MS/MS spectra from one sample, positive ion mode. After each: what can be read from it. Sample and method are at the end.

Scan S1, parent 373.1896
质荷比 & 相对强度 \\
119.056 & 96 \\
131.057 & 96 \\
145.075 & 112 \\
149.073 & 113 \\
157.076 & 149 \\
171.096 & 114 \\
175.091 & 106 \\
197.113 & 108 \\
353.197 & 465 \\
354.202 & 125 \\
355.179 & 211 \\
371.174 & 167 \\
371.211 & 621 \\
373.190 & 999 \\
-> Precursor loses H2O to 355.179. Retention 256 s.

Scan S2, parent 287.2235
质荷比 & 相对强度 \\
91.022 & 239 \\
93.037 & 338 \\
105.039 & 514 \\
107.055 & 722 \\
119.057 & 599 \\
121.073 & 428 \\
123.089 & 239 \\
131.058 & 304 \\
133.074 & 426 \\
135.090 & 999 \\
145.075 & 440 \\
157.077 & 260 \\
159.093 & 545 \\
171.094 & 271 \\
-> Unassigned. Retention 260 s.

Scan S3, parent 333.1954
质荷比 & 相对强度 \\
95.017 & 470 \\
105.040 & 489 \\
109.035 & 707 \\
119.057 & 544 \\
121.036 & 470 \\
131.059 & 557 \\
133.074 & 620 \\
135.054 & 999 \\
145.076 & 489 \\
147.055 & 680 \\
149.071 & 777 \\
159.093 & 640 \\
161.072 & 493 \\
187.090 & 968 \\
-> Not annotated. Retention 260 s.

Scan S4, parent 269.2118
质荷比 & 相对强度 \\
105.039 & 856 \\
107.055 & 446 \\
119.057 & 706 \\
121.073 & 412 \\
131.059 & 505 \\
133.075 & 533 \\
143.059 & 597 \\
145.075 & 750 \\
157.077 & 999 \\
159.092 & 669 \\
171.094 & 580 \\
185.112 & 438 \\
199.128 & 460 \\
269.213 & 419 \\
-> Not annotated. Retention 261 s.

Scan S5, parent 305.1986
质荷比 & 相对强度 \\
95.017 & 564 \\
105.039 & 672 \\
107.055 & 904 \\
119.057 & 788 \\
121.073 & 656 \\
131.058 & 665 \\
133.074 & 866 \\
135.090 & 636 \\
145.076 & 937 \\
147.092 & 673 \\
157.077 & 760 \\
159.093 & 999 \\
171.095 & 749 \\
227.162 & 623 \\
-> No annotation. Retention 261 s.

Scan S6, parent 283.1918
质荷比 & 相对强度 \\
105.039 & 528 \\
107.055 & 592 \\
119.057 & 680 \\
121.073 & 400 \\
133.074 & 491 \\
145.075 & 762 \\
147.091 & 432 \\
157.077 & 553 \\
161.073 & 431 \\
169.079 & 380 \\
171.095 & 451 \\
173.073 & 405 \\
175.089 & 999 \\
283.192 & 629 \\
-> Unassigned. Retention 262 s.

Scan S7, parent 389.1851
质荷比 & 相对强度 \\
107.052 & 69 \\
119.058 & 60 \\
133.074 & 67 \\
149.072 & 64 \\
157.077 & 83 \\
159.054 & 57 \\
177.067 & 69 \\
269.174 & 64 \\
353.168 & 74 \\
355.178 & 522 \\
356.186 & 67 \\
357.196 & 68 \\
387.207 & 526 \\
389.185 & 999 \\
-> Tentative composition C24H25N2O3+. This scan alone may not settle the call. Retention 262 s.

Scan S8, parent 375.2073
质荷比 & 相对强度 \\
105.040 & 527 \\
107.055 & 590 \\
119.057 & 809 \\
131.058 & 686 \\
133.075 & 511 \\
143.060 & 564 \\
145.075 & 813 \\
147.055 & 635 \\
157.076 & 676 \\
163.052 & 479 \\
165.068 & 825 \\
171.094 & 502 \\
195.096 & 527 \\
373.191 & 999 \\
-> Not annotated. Retention 264 s.

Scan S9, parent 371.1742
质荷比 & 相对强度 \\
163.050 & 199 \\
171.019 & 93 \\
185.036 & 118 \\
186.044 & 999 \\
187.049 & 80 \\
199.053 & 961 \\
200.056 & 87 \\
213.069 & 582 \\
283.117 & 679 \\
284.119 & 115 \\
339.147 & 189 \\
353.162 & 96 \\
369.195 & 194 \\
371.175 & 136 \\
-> Precursor loses CH4O to 339.147. Retention 267 s.

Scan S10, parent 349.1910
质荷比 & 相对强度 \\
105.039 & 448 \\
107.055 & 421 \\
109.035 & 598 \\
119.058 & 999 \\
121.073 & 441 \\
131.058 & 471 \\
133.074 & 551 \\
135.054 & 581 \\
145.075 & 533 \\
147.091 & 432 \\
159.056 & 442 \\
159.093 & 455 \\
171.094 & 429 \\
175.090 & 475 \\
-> Unknown. Retention 268 s.

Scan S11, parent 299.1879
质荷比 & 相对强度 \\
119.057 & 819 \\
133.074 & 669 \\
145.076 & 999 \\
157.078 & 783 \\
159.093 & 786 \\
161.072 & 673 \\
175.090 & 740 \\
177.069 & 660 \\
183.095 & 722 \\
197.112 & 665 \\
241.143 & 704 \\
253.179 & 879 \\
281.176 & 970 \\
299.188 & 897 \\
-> Precursor loses H2O to 281.176. Retention 270 s.

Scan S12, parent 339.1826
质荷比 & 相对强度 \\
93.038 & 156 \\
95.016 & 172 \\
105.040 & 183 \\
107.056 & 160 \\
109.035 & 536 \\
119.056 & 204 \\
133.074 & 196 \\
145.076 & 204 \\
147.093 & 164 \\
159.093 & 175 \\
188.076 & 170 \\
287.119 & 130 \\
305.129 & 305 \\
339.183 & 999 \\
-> Tentative composition C19H23N4O2+. This scan alone may not settle the call. Retention 271 s.

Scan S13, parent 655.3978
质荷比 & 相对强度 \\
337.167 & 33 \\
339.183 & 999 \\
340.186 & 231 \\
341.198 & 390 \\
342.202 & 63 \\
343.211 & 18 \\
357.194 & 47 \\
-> Tentative composition C40H56NaO6+. Retention 280 s.

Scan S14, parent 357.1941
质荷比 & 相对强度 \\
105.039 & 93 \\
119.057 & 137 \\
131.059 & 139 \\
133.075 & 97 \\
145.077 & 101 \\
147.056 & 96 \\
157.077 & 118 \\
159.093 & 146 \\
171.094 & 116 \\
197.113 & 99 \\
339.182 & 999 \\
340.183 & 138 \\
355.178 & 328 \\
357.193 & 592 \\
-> Precursor loses H2O to 339.182. Formula candidates: C17H30N2O4P+ (44% of fragment height). If right, neutral C17H29N2O4P, [M+H]+. Retention 281 s.

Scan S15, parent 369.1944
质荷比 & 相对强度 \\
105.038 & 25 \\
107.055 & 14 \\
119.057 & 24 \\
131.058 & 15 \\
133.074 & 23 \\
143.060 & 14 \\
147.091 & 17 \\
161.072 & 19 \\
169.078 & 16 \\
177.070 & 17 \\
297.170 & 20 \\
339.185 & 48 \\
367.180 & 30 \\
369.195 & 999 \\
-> No confident match or formula. Retention 283 s.

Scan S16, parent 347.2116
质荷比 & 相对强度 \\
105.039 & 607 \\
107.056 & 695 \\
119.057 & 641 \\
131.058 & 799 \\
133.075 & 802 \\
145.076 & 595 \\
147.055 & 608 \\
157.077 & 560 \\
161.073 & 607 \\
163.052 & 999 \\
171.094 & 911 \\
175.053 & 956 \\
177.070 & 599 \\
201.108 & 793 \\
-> No confident match or formula. Retention 284 s.

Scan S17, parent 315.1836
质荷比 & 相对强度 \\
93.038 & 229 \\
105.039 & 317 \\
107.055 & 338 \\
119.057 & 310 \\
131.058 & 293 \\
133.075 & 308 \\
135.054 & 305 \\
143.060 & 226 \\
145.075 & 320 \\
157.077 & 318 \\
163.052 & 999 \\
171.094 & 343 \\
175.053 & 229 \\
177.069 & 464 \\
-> Unknown. Retention 286 s.

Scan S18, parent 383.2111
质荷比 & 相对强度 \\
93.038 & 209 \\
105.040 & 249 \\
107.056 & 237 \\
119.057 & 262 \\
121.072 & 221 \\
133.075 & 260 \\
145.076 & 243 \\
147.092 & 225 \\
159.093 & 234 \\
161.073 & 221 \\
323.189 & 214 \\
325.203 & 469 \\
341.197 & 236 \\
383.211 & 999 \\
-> Tentative composition C26H27N2O+. May be an in-source fragment. Much of the strong signal is not assigned to this ion. Retention 288 s.

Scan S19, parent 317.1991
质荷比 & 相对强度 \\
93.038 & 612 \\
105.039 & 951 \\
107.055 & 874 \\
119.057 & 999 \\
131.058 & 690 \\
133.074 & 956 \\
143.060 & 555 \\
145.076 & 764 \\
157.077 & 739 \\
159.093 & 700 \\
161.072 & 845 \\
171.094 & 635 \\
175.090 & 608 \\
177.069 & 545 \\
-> No annotation. Retention 289 s.

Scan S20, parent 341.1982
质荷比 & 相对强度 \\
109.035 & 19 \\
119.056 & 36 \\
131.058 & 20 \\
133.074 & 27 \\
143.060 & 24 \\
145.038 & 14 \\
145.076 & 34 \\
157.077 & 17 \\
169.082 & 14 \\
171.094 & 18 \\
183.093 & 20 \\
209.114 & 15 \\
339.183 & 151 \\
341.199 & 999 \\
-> Unknown. Retention 289 s.

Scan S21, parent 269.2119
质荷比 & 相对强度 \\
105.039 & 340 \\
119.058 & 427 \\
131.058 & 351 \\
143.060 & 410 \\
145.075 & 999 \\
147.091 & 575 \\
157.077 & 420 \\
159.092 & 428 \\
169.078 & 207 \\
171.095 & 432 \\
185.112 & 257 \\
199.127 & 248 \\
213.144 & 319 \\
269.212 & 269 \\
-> Not annotated. Retention 290 s.

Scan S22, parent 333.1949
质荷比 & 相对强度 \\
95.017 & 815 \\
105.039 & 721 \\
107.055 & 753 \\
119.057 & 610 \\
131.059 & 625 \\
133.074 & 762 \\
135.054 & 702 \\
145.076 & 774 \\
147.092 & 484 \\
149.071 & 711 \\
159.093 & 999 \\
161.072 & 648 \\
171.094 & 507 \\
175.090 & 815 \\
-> No annotation. Retention 290 s.

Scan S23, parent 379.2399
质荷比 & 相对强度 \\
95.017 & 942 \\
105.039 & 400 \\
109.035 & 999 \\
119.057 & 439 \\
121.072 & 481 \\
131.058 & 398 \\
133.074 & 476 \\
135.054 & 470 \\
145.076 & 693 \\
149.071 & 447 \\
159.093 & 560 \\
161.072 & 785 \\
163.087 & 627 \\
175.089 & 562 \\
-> Not annotated. Retention 293 s.

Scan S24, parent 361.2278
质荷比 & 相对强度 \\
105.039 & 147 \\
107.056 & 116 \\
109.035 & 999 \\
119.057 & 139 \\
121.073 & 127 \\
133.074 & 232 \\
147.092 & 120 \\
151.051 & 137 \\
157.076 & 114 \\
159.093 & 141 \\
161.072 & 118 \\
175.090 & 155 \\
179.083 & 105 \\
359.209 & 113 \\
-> Unknown. Retention 293 s.

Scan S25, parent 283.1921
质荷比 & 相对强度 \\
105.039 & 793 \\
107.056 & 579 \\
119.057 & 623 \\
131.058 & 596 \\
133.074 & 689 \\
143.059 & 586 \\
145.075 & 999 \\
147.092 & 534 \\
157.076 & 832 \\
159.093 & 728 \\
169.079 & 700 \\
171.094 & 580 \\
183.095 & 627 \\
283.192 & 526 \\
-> Not annotated. Retention 299 s.

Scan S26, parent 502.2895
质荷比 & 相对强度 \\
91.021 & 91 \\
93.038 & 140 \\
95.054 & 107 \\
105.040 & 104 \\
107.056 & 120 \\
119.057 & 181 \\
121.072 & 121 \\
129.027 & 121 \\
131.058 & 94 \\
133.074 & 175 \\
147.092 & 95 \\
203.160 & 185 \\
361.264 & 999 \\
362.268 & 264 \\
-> Unassigned. Retention 300 s.

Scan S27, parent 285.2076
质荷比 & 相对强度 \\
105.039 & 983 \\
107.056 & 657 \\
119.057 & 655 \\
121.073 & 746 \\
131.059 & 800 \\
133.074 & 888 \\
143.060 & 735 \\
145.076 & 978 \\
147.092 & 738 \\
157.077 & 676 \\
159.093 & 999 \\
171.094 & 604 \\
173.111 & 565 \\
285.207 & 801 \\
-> Unassigned. Retention 301 s.

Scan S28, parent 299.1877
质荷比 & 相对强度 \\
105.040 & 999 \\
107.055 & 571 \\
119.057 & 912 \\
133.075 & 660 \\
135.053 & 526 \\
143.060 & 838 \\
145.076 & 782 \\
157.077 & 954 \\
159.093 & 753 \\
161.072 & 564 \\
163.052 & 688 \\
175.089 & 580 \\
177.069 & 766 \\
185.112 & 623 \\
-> Unassigned. Retention 302 s.

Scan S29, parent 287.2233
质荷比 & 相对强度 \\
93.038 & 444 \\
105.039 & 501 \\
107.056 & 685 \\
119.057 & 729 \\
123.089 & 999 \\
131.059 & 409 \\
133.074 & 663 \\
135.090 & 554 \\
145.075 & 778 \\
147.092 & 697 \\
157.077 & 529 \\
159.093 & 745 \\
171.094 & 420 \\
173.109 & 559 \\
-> Unassigned. Retention 302 s.

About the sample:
Source: Sarcophyton glaucum
Acquired on: maXis
Run details: method: C18 reverse phase, ESI positive, maXis; material: soft coral tissue, dried; extract: dichloromethane-methanol (1:1); genotype: clade D; latitude and longitude as deposited: 7.54 N, 134.47 E
Dataset: Sarcophyton coral samples from Palau
